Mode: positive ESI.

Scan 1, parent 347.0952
83.050 2 C5H7O+
95.049 2 C6H7O+
97.065 2 C6H9O+
107.050 1 C7H7O+
109.065 2 C7H9O+
124.076 1
131.085 1 C10H11+
137.061 1 C8H9O2+
187.058 3 C6H12NaO5+
189.829 1
243.086 1 C11H15O6+
245.063 2 C8H14NaO7+
285.125 2
287.074 5 C10H16NaO8+ loss of C2H4O2
293.102 1
303.134 2
303.168 2
329.075 2
329.114 4
329.148 2
330.127 2
347.094 100 C12H20NaO10+ (precursor)
What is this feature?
Ion formula probably C12H20NaO10+. Confidence 0.71. Observed at 108 s.

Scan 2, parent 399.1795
81.070 45 C6H9+
93.070 45 C7H9+
95.086 55 C7H11+
97.065 44 C6H9O+
107.086 68 C8H11+
109.101 40 C8H13+
119.086 67 C9H11+
133.102 55 C10H13+
145.101 40 C11H13+
149.096 39 C10H13O+
157.102 69 C12H13+
159.117 63 C12H15+
161.096 43 C11H13O+
171.117 43 C13H15+
173.096 46 C12H13O+
187.112 62 C13H15O+
197.132 45 C15H17+
201.127 39 C14H17O+
337.180 51 C22H25O3+ loss of CH2O3
355.192 64
383.183 100
383.224 57
Which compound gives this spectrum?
Ion formula probably C23H27O6+. Possibly formed in the source. Confidence 0.81. Observed at 504 s.

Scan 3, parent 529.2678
81.070 17 C6H9+
83.086 8 C6H11+
85.102 11 C6H13+
93.070 7 C7H9+
95.086 30 C7H11+
97.101 7 C7H13+
105.070 9 C8H9+
107.086 8 C8H11+
109.101 19 C8H13+
119.086 12 C9H11+
121.065 7 C8H9O+
121.101 12 C9H13+
123.117 9 C9H15+
131.086 12 C10H11+
133.101 12 C10H13+
145.101 11 C11H13+
147.117 7 C11H15+
173.132 11 C13H17+
211.206 33 C14H27O+
216.183 8
285.243 100 C17H33O3+
529.271 28 C23H45O11S+ (precursor)
Identity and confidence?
Probably SQMG 14:0, C23H44O11S, as [M+H]+. This scan alone may not settle the call. Confidence 0.77. Observed at 587 s.

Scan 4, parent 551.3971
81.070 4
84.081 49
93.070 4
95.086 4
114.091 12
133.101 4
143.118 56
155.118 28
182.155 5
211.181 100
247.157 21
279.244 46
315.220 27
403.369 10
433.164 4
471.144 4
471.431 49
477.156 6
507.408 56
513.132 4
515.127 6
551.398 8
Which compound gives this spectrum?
Mass differences fit CO2 to 507.408. Fragments with one fitting formula: 155.118 C8H15N2O+, 143.118 C7H15N2O+, 114.091 C6H12NO+, 84.081 C5H10N+. No formula scored well. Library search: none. Observed at 597 s.

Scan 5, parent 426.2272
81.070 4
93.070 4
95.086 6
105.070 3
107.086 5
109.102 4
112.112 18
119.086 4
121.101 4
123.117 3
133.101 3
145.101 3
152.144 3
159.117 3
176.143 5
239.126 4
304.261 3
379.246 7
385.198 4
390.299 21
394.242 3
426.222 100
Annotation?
Fragments with one fitting formula: 159.117 C12H15+, 152.144 C10H18N+, 145.101 C11H13+, 133.101 C10H13+, 123.117 C9H15+, 121.101 C9H13+, 119.086 C9H11+, 112.112 C7H14N+, 109.102 C8H13+, 107.086 C8H11+, 105.070 C8H9+, 95.086 C7H11+, 93.070 C7H9+, 81.070 C6H9+. No formula scored well. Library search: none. Observed at 612 s.

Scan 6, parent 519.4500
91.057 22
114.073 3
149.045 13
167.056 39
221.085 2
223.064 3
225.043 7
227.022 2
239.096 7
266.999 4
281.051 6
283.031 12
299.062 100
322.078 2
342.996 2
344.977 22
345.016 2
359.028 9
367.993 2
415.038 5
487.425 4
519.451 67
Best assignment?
Likely siloxane background ion. Confidence 0.95. Observed at 719 s.

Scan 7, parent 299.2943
80.948 10
81.070 10 C6H9+
83.086 13 C6H11+
85.101 21 C6H13+
87.977 14
95.085 20 C7H11+
97.065 11 C6H9O+
97.101 12 C7H13+
103.075 33 C5H11O2+
107.084 11
111.081 11 C7H11O+
115.075 10 C6H11O2+
117.091 24 C6H13O2+
117.963 10
121.101 14 C9H13+
135.003 12
162.998 24
184.889 22
217.005 11
253.178 22
284.326 10
299.295 100 C19H39O2+ (precursor)
What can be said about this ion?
[M+H]+ of C19H38O2; a weak lead is Methyl stearate, CCCCCCCCCCCCCCCCCC(=O)OC or something close to it. Class: Fatty Acyls. Confidence 0.53. Observed at 784 s.
Candidates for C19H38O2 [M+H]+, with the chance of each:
- 0.39 Methyl stearate, CCCCCCCCCCCCCCCCCC(=O)OC
- 0.61 something else

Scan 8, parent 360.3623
90.977 1
91.054 38 C7H7+
126.084 1
268.300 23 C18H38N+ loss of C7H8
314.146 1
324.838 1
360.363 100 C25H46N+ (precursor)
Which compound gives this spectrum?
Likely Cetalkonium, CCCCCCCCCCCCCCCC[N+](C)(C)Cc1ccccc1 or a close isomer (C25H46N, [M]+). Confidence 0.81. Observed at 786 s.
Candidates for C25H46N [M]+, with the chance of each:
- 0.30 Cetalkonium, CCCCCCCCCCCCCCCC[N+](C)(C)Cc1ccccc1
- 0.70 something else

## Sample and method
Source given for the study: environmental samples
MS platform: Q Exactive
Study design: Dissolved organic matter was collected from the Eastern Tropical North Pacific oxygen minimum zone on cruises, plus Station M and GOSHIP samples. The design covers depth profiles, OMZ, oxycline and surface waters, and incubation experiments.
Extract: solid phase extraction (PPL), methanol
Method: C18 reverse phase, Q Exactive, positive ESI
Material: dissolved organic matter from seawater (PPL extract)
Project: Lab ETNP 2017 and 2018
Tags: DOM, marine metabolomes
MassIVE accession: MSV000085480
